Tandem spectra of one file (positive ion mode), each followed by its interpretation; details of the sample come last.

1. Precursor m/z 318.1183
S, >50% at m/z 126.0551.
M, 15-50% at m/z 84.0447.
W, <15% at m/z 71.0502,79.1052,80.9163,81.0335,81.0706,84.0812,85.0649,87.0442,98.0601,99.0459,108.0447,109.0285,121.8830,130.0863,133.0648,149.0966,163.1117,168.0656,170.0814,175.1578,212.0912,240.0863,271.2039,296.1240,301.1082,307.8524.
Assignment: Tentative composition C13H20NO8+. Retention 168 s.
Peak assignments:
- 81.0335 C5H5O+
- 84.0447 C4H6NO+
- 84.0812 C5H10N+
- 87.0442 C4H7O2+
- 98.0601 C5H8NO+
- 108.0447 C6H6NO+
- 109.0285 C6H5O2+
- 126.0551 C6H8NO2+ (loss of C7H12O6)
- 130.0863 C6H12NO2+ (loss of C7H8O6)
- 133.0648 C9H9O+ (loss of C4H11NO7)
- 149.0966 C10H13O+ (loss of C3H7NO7)
- 168.0656 C8H10NO3+ (loss of C5H10O5)
- 170.0814 C8H12NO3+ (loss of C5H8O5)
- 240.0863 C11H14NO5+ (loss of C2H6O3)

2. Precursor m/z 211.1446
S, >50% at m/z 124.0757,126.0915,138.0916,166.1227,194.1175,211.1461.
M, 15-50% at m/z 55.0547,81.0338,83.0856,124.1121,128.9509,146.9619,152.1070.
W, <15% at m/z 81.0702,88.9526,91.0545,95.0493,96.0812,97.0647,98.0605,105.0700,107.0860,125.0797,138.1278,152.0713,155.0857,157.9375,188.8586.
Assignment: Mass differences fit NH3 to 194.1175, CH3NO to 166.1227. Formula candidates: C11H19N2O2+ 0.85. Assuming C11H19N2O2+: main product ions: 194.1175 C11H16NO2+, 166.1227 C10H16NO+, 152.1070 C9H14NO+, 152.0713 C8H10NO2+, 138.1278 C9H16N+, 138.0916 C8H12NO+, 126.0915 C7H12NO+, 124.1121 C8H14N+, 124.0757 C7H10NO+, 107.0860 C8H11+, 105.0700 C8H9+, 98.0605 C5H8NO+, 97.0647 C6H9O+, 96.0812 C6H10N+, 95.0493 C6H7O+, 91.0545 C7H7+, 83.0856 C6H11+, 81.0702 C6H9+, 81.0338 C5H5O+, 55.0547 C4H7+. Retention 189 s.

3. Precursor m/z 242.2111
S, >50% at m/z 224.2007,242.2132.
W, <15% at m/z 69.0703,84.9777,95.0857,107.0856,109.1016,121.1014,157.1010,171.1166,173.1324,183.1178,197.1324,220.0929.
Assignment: Mass differences fit H2O to 224.2007. Formula candidates: C14H28NO2+ 0.94. Top candidate: [M+H]+ of C14H27NO2. Assuming C14H28NO2+: fragment formulas: 224.2007 C14H26NO+, 121.1014 C9H13+, 109.1016 C8H13+, 107.0856 C8H11+, 95.0857 C7H11+, 69.0703 C5H9+. Retention 212 s.

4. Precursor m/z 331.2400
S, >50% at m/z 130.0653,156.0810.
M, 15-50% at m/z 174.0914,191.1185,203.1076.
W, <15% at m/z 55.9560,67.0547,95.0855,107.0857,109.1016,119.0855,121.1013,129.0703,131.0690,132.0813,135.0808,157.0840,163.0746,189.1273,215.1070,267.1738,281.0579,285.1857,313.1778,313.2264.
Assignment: Tentative composition C20H31N2O2+. Retention 332 s.
Peak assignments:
- 107.0857 C8H11+
- 109.1016 C8H13+
- 119.0855 C9H11+
- 130.0653 C9H8N+
- 132.0813 C9H10N+ (loss of C11H21NO2)
- 156.0810 C11H10N+ (loss of C9H21NO2)
- 174.0914 C11H12NO+ (loss of C9H19NO)
- 191.1185 C11H15N2O+ (loss of C9H16O)
- 203.1076 C13H15O2+ (loss of C7H16N2)
- 215.1070 C14H15O2+ (loss of C6H16N2)
- 267.1738 C19H23O+ (loss of CH8N2O)
- 285.1857 C19H25O2+ (loss of CH6N2)
- 313.2264 C20H29N2O+ (loss of H2O)

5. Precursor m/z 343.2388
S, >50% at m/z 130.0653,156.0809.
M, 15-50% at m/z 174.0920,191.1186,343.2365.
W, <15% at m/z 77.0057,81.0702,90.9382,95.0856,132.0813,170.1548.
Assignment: Tentative composition C24H32Na+. This ion alone may not settle the call. Some main peaks are unassigned, so the spectrum may be mixed. Retention 340 s.

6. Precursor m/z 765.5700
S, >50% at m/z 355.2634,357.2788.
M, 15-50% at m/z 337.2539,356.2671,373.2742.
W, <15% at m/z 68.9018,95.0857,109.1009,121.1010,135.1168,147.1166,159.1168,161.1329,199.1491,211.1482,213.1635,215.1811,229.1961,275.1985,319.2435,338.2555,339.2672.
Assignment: Fragments with one fitting formula: 161.1329 C12H17+, 95.0857 C7H11+. Retention 347 s.

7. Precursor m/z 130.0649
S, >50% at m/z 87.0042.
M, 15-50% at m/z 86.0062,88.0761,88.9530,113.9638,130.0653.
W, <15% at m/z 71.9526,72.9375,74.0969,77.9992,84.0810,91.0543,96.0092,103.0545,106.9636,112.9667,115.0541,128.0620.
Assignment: No confident match or formula. Retention 354 s.

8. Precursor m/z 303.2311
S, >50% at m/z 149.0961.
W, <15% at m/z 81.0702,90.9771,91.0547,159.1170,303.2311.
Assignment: Likely formula C20H30O2 ([M+H]+, ion C20H31O2+). Retention 407 s.
Peak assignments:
- 81.0702 C6H9+
- 91.0547 C7H7+
- 149.0961 C10H13O+ (loss of C10H18O)
- 159.1170 C12H15+ (loss of C8H16O2)
- 303.2311 C20H31O2+ precursor
Possible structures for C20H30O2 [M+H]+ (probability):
- CC(C)c1cc2c(cc1O)C1(C)CCCC(C)(CO)C1CC2: 24%
- CC(=CCCOc1ccc(C(C)C)cc1)CCC1OC1(C)C: 4%
- something else: 72%

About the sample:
Species: Rattus norvegicus
Instrument: Q Exactive
Preparation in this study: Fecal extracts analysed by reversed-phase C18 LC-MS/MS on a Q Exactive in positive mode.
Material: feces
Treatment: prebiotic diet
Setting: chronic disruption of rhythms
Dataset: ONR Primary - Rat - fecal
Accession: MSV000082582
